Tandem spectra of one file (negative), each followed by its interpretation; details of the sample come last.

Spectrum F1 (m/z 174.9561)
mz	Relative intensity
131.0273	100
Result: Best ion formula, uncertain: CH5O6P2-. Some main peaks are unassigned, so the spectrum may be mixed. Collision energy 35.

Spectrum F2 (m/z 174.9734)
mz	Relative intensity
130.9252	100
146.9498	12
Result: Reads as inorganic or metal-containing ion. Confidence 0.65. Collision energy 35.

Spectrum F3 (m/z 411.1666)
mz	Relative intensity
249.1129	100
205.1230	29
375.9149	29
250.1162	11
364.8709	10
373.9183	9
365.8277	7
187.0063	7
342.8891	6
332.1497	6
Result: Best ion formula, uncertain: C20H27O9-. Confidence 0.58. Collision energy 35.
Peak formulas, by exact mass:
249.1129: C14H17O4-
205.1230: C13H17O2-
